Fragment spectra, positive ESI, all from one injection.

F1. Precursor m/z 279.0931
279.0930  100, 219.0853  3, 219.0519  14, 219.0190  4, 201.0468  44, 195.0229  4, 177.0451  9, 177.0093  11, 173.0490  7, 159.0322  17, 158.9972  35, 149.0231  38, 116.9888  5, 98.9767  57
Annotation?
The ion is C18H16OP+. Much of the strong signal is not assigned to this ion. Eluted at 3.0 min.

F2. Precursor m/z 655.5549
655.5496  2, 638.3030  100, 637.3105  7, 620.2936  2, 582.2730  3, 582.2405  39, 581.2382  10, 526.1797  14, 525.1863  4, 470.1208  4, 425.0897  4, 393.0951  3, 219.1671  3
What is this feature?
Ion formula probably C38H75N2O6+. This ion alone may not settle the call. Much of the strong signal is not assigned to this ion. Eluted at 3.3 min.

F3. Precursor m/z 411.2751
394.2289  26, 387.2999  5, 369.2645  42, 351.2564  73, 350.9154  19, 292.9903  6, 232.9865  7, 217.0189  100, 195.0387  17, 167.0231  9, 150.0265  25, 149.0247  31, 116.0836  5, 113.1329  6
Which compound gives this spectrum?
Neutral losses: C2H4O2 to 351.2564. Small ions: 113.1329 C8H17+. No confident formula. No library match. Eluted at 4.4 min.

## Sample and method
Source: Homo sapiens
Time: 3 months
Material: serum
Method: positive mode
Treatment: aromatase inhibitor therapy
Clinical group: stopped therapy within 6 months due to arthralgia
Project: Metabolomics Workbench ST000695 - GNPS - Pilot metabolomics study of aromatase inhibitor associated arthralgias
